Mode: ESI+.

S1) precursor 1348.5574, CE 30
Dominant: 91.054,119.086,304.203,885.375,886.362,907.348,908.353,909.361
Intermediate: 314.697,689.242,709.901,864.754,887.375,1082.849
Low-mass fragments fit 119.086 C9H11+, 91.054 C7H7+. Often a marker: 91.054 (benzyl or tropylium); isomers are possible. RT = 3.4 min

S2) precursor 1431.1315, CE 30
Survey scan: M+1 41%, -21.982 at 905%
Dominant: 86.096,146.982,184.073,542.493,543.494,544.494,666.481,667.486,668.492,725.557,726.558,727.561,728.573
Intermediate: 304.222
Low-mass fragments fit 86.096 C5H12N+. RT = 4.6 min

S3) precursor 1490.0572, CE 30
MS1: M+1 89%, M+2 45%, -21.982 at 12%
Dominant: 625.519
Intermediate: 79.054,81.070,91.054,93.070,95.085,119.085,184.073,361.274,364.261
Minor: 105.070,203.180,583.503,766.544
Low-mass fragments fit 119.085 C9H11+, 95.085 C7H11+, 93.070 C7H9+, 91.054 C7H7+, 81.070 C6H9+, 79.054 C6H7+. RT = 5.3 min

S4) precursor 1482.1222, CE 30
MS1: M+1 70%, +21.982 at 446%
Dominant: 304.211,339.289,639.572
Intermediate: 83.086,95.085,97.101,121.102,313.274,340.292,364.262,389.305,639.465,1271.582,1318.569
Low-mass fragments fit 121.102 C9H13+, 97.101 C7H13+, 95.085 C7H11+, 83.086 C6H11+. RT = 5.9 min

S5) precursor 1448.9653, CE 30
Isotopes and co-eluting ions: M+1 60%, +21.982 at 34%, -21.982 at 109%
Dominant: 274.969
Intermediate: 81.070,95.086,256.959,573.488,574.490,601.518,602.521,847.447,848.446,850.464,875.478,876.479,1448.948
Low-mass fragments fit 95.086 C7H11+, 81.070 C6H9+. RT = 9.2 min

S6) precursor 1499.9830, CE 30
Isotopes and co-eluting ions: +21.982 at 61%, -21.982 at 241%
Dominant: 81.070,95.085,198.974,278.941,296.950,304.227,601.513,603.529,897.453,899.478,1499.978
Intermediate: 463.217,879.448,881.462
Low-mass fragments fit 95.085 C7H11+, 81.070 C6H9+. RT = 9.9 min

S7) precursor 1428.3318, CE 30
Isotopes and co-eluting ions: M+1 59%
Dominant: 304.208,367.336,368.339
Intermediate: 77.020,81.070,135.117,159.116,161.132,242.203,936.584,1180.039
Low-mass fragments fit 161.132 C12H17+, 159.116 C12H15+, 135.117 C10H15+, 81.070 C6H9+. RT = 11.2 min

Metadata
Organism: Homo sapiens
MS platform: Thermo Q Exactive HF hybrid Orbitrap
Study design: Human iPSC-derived cardiomyocytes with HADHA mutation or knockout were compared with wild type after fatty acid supplementation. Untargeted lipidomics was used to study fatty acid oxidation defects and cardiolipin remodeling.
Sample: mass range: highmz; time: 12 days; genotype: HADHA mutant; material: iPSC-derived cardiomyocytes; method: reversed phase C18, positive mode; treatment: fatty acid supplementation
Study: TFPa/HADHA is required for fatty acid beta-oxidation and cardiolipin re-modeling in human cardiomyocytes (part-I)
